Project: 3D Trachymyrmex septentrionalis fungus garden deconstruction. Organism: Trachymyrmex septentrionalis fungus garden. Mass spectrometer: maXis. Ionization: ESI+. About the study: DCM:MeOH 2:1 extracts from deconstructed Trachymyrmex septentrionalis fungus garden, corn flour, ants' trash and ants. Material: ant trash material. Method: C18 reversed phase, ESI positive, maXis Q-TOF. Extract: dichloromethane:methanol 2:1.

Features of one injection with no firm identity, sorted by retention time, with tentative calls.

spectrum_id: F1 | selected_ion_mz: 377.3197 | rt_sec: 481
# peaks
157.102 , 100 (C12H13+)
377.320 , 62 (precursor)
159.118 , 53 (C12H15+)
149.134 , 12
171.118 , 10 (C13H15+)
158.106 , 10
197.133 , 8 (C15H17+)
142.079 , 7
160.121 , 7
251.179 , 5 (C19H23+)
107.087 , 5
375.302 , 5
155.088 , 5
253.194 , 5 (C19H25+)
237.164 , 5 (C18H21+)
211.145 , 4
//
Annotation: Ion formula probably C28H41+. (p = 0.75)

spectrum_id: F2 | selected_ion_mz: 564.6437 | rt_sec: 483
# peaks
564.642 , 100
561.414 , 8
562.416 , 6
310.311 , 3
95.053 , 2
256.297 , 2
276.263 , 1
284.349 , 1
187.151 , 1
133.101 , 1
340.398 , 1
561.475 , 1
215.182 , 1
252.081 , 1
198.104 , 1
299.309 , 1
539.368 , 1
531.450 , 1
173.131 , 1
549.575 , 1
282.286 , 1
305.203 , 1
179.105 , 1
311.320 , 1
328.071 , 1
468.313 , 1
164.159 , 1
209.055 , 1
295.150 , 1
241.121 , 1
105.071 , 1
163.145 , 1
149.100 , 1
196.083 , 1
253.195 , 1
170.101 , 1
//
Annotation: Ion formula probably C39H82N+.

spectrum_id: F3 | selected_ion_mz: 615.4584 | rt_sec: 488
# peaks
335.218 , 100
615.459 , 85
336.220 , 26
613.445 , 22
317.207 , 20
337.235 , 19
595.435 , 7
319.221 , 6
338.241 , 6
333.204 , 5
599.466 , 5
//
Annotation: Ion formula probably C36H64NaO6+. This scan alone may not settle the call.

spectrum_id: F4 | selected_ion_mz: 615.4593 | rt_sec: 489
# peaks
615.459 , 100 (precursor)
335.219 , 75 (C18H32NaO4+)
613.441 , 19
336.223 , 16
317.212 , 13
337.232 , 12
599.464 , 10
595.434 , 8
319.224 , 6 (C18H32NaO3+)
318.214 , 5
333.200 , 4
321.240 , 3 (C18H34NaO3+)
597.451 , 3 (C36H62NaO5+ (loss of H2O))
600.471 , 3
301.219 , 3 (C20H29O2+)
//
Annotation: Ion formula probably C36H64NaO6+. (p = 0.56)

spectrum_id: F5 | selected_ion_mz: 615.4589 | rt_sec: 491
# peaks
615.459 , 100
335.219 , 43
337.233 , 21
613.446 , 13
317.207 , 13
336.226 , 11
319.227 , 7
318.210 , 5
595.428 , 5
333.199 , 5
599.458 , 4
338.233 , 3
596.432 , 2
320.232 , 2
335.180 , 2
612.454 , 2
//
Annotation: Ion formula probably C36H64NaO6+. This scan alone may not settle the call.

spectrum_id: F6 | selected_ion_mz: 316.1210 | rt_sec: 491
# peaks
260.059 , 100 (C13H11ClN3O+ from *c1cc(C)cc(-n2nc3ccc(Cl)cc3n2)c1O)
316.122 , 78 (precursor)
262.057 , 26
154.018 , 16 (C6H5ClN3+ from *n1nc2ccc(Cl)cc2n1)
261.062 , 16
197.084 , 12 (C10H14ClN2+)
107.051 , 10
300.089 , 10 (C16H15ClN3O+ (loss of CH4))
119.087 , 7 (C9H11+)
141.022 , 6 (C6H6ClN2+)
163.113 , 5 (C11H15O+ from *c1cc(C)cc(C(C)(C)C)c1O)
123.083 , 4
232.055 , 4 (C13H11ClNO+ (loss of C4H8N2))
302.088 , 4
//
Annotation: [M+H]+ of C17H18ClN3O, probably Bumetrizole, Cc1cc(-n2nc3ccc(Cl)cc3n2)c(O)c(C(C)(C)C)c1. Class: Azoles. (p = 0.89).
Possible structures for C17H18ClN3O [M+H]+ (probability): Bumetrizole, Cc1cc(-n2nc3ccc(Cl)cc3n2)c(O)c(C(C)(C)C)c1 (0.89) | something else (0.11)

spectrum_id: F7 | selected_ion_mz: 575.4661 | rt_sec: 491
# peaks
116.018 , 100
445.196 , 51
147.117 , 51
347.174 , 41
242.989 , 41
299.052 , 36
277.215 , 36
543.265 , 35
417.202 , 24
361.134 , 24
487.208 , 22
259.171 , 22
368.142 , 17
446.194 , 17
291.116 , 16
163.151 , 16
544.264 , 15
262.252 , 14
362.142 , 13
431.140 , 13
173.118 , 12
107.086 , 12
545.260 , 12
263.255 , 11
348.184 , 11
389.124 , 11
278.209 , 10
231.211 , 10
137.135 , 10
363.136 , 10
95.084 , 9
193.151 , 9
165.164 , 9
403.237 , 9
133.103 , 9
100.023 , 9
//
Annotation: Ion formula probably C36H63O5+. This scan alone may not settle the call. Some main peaks are unassigned, so the spectrum may be mixed.

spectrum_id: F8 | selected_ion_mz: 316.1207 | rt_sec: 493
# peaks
260.059 , 100 (C13H11ClN3O+ from *c1cc(C)cc(-n2nc3ccc(Cl)cc3n2)c1O)
316.121 , 62 (precursor)
154.017 , 27 (C6H5ClN3+ from *n1nc2ccc(Cl)cc2n1)
262.057 , 25
107.051 , 21
261.062 , 20
197.083 , 14
123.082 , 9 (C8H11O+)
300.089 , 8 (C16H15ClN3O+ (loss of CH4))
119.087 , 7 (C9H11+)
163.113 , 6 (C11H15O+ from *c1cc(C)cc(C(C)(C)C)c1O)
135.117 , 5 (C10H15+)
135.083 , 4
141.022 , 4 (C6H6ClN2+)
126.012 , 4 (C6H5ClN+)
//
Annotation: [M+H]+ of C17H18ClN3O, probably Bumetrizole, Cc1cc(-n2nc3ccc(Cl)cc3n2)c(O)c(C(C)(C)C)c1. Class: Azoles. (p = 0.89).
Possible structures for C17H18ClN3O [M+H]+ (probability): Bumetrizole, Cc1cc(-n2nc3ccc(Cl)cc3n2)c(O)c(C(C)(C)C)c1 (0.89) | something else (0.11)

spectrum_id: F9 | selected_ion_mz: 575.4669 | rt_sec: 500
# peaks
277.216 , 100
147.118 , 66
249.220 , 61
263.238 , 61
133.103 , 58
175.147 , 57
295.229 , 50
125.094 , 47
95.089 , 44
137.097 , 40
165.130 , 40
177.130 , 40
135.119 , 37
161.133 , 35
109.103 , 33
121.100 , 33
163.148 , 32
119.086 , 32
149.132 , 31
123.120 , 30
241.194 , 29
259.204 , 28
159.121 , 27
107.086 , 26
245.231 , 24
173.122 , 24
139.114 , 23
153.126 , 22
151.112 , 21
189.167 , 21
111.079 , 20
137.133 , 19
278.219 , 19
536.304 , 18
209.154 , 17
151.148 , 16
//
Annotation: Ion formula probably C36H63O5+. This scan alone may not settle the call.

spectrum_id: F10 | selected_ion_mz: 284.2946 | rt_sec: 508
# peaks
284.295 , 100 (precursor)
266.286 , 22 (C18H36N+ (loss of H2O))
98.099 , 4
267.288 , 4
95.088 , 3
182.187 , 2
172.167 , 2
126.127 , 2
238.253 , 1 (C16H32N+ (loss of C2H6O))
111.117 , 1 (C8H15+)
160.109 , 1
103.095 , 1
282.273 , 1
198.228 , 1
97.107 , 1
224.232 , 1
191.042 , 1
163.097 , 1
123.111 , 1
282.132 , 1
102.101 , 1
252.267 , 1
110.098 , 1
212.074 , 1
107.033 , 1
198.068 , 1
//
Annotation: C18H38NO+; most likely C18H37NO as [M+H]+. No structure assigned. This scan alone may not settle the call. (p = 0.81)

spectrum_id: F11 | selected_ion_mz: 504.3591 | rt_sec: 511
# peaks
347.177 , 100 (C20H28O3P+)
291.114 , 60 (C16H20O3P+)
235.053 , 25 (C12H12O3P+)
348.179 , 21
403.239 , 15 (C24H36O3P+)
377.188 , 14
292.116 , 8
404.244 , 6
321.126 , 4
//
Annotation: [M+NH4]+ of C30H47O3P; best candidate, uncertain: bis(2,4-ditert-butylphenyl) ethyl phosphite, CCOP(Oc1ccc(C(C)(C)C)cc1C(C)(C)C)Oc1ccc(C(C)(C)C)cc1C(C)(C)C. This scan alone may not settle the call. (p = 0.58).
Possible structures for C30H47O3P [M+NH4]+ (probability): bis(2,4-ditert-butylphenyl) ethyl phosphite, CCOP(Oc1ccc(C(C)(C)C)cc1C(C)(C)C)Oc1ccc(C(C)(C)C)cc1C(C)(C)C (0.58) | something else (0.42)

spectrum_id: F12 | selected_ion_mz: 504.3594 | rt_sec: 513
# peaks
208.206 , 100 (C14H26N+)
226.214 , 12
209.209 , 10
196.207 , 8 (C13H26N+)
347.178 , 6 (C20H28O3P+)
291.110 , 5
//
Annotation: Ion formula probably C30H51NO3P+. This scan alone may not settle the call. (p = 0.73)

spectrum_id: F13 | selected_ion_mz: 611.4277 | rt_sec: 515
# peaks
611.428 , 100 (precursor)
313.177 , 41 (C18H26NaO3+)
331.188 , 26 (C18H28NaO4+)
291.195 , 20
593.418 , 11 (C36H58NaO5+ (loss of H2O))
608.672 , 10
314.180 , 9
332.193 , 8
609.674 , 5
594.421 , 4
292.203 , 3
315.182 , 2
296.328 , 2
303.234 , 2 (C20H31O2+)
396.386 , 2
177.128 , 2 (C12H17O+)
317.208 , 2 (C18H30NaO3+)
352.393 , 2
353.399 , 2
//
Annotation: C36H60NaO6+; most likely C36H60O6 as [M+Na]+. No structure assigned. (p = 0.84).
Possible structures for C36H60O6 [M+Na]+ (probability): CCCCCC=CCC=CCCCCCCCC(=O)OOC(=O)C1(CCCCCCC=CCC=CCCCCC)OO1 (0.11) | CCCCCCCCCCCCCC=CC=CC(=O)OOC(=O)c1ooc1C=CCCCCCCCCCCCCC (0.05) | something else (0.84)

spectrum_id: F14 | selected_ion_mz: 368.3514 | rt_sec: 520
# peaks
368.352 , 100 (precursor)
280.299 , 30 (C19H38N+ (loss of C4H8O2))
282.316 , 24 (C19H40N+ (loss of C4H6O2))
308.331 , 24 (C21H42N+ (loss of C2H4O2))
298.311 , 19 (C19H40NO+ (loss of C4H6O))
312.325 , 19 (C20H42NO+ (loss of C3H4O))
338.337 , 18
296.329 , 13
366.407 , 9
283.320 , 8
299.308 , 6
144.103 , 6 (C7H14NO2+)
100.077 , 6 (C5H10NO+)
339.342 , 6
268.294 , 6
281.301 , 5
297.333 , 5
109.107 , 4
116.072 , 4 (C5H10NO2+)
209.076 , 3
269.301 , 3
149.135 , 3
320.312 , 3
352.396 , 3
199.966 , 3
112.078 , 3
309.336 , 3
366.287 , 2
219.210 , 2
348.322 , 2
140.148 , 2
159.119 , 2
277.141 , 2
213.154 , 2
227.178 , 2
328.281 , 2
//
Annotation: Composition C23H46NO2+; not identified further. This scan alone may not settle the call. (p = 0.91)

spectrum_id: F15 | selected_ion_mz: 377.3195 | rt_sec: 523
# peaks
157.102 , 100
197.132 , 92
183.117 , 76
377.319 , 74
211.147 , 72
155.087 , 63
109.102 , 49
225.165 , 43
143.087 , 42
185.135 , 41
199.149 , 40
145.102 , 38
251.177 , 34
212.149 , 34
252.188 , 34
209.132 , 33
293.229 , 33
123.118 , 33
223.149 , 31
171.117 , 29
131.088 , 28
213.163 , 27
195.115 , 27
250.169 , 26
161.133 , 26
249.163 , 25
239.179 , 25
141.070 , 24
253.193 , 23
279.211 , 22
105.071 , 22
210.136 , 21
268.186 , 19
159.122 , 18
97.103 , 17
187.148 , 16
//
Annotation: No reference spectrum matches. Ranked ion formulas (unconfirmed): C28H41+, score 0.61. If C28H41+: fragment formulas: 293.229 C22H29+, 279.211 C21H27+, 249.163 C19H21+, 239.179 C18H23+, 225.165 C17H21+, 223.149 C17H19+, 213.163 C16H21+, 209.132 C16H17+, 199.149 C15H19+, 197.132 C15H17+, 187.148 C14H19+, 183.117 C14H15+, 171.117 C13H15+, 161.133 C12H17+, 157.102 C12H13+, 155.087 C12H11+, 145.102 C11H13+, 143.087 C11H11+, 141.070 C11H9+, 123.118 C9H15+, 109.102 C8H13+, 105.071 C8H9+.

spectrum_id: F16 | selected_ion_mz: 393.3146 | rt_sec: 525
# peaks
393.315 , 100 (precursor)
251.143 , 53 (C18H19O+)
266.167 , 51 (C19H22O+•)
268.183 , 30 (C19H24O+•)
173.098 , 29
197.131 , 24
214.136 , 24 (C15H18O+•)
227.143 , 23 (C16H19O+)
195.116 , 23 (C15H15+)
267.171 , 18
241.159 , 16 (C17H21O+)
252.147 , 16
171.118 , 15 (C13H15+)
183.119 , 15
157.102 , 14 (C12H13+)
213.129 , 14 (C15H17O+)
109.103 , 13
242.166 , 13 (C17H22O+•)
253.157 , 13
251.175 , 12
185.132 , 12 (C14H17+)
211.148 , 12 (C16H19+)
181.100 , 12
199.114 , 11
133.103 , 11
269.186 , 10
209.132 , 10 (C16H17+)
235.148 , 10 (C18H19+)
210.137 , 9
145.105 , 8
170.111 , 8
155.089 , 8
225.128 , 7 (C16H17O+)
174.102 , 7
228.154 , 7
169.103 , 7
//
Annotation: Ion formula probably C28H41O+. Class: Steroids and steroid derivatives. (p = 0.60).
Possible structures (probability): C=C1CCC(O)CC1=CC=C1C=CCC2(C)C1CCC2C(C)C=CC(=C)C(C)C as [M+H]+ (0.06) | Ananstrep C, CC(C)C(C)C=CC(C)C1CCC2C3=C(CCC21C)C1(C)CCC(O)CC12OC2C3O as [M+H-2H2O]+ (0.05) | C=C1C(=CC=C2CCCC3(C)C2CCC3C(C)C=CC=CC=O)CC(C)CC1C as [M+H]+ (0.04) | C=C(C=CC(C)C1CCC2C3=CC=C4CCCCC4(C)C3CCC21C)C(C)C=O as [M+H]+ (0.03) | something else (0.82)
